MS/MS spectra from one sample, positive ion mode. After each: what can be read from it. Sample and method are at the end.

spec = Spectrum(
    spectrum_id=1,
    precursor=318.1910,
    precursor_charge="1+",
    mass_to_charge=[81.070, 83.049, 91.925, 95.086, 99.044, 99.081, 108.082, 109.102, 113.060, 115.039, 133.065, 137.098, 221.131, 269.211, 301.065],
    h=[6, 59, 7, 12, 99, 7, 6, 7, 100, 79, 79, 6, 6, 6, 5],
    assignment=["C6H9+", "C5H7O+", "", "C7H11+", "C5H7O2+", "C6H11O+", "C7H10N+", "C8H13+", "C6H9O2+", "C5H7O3+", "C9H9O+", "", "", "", ""]
)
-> Tentative composition C15H28NO6+. This scan alone may not settle the call. (p = 0.81). Retention time: 4.0 min.

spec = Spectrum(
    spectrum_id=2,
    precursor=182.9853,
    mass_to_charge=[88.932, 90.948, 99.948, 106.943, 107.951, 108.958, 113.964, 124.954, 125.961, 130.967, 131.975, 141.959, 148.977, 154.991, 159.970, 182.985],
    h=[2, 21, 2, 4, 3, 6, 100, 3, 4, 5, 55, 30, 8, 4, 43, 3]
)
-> Reads as iron adduct ion (FeC5H7N2O2+). (p = 0.91). Retention time: 4.0 min.

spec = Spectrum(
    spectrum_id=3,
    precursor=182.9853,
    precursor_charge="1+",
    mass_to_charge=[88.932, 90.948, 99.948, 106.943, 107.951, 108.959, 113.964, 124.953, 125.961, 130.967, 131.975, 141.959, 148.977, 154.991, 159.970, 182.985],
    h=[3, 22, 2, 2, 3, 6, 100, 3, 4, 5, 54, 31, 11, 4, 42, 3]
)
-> Reads as iron adduct ion (FeC5H7N2O2+). (p = 0.91). Retention time: 4.1 min.

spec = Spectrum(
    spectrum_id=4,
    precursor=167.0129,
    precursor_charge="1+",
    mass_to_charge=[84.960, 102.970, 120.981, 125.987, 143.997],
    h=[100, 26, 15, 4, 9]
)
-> Likely inorganic or metal-containing ion. (p = 0.80). Retention time: 4.1 min.

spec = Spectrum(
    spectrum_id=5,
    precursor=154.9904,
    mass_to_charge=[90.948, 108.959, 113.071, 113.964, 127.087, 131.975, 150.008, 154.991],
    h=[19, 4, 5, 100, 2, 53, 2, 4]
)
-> Likely inorganic or metal-containing ion. (p = 0.80). Retention time: 4.1 min.

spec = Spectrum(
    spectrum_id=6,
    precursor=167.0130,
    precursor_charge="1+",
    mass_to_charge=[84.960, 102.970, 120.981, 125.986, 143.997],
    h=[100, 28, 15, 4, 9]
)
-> Likely inorganic or metal-containing ion. (p = 0.80). Retention time: 4.0 min.

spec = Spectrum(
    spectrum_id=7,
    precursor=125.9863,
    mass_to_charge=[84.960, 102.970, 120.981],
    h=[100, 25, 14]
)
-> Reads as calcium adduct ion (CaC3H4NO2+). (p = 0.65). Retention time: 4.0 min.

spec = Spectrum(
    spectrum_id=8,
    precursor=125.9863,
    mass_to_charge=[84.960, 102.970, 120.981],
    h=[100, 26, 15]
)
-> Reads as calcium adduct ion (CaC3H4NO2+). (p = 0.65). Retention time: 4.0 min.

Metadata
Organism: Homo sapiens
Acquired on: Q Exactive
Preparation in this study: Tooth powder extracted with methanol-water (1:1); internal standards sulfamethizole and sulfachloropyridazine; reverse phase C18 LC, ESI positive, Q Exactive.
Clinical group: no disease reported
Method: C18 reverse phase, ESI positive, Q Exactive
Material: tooth powder
Extract: methanol-water (1:1)
Title: phase2 1000 teeth
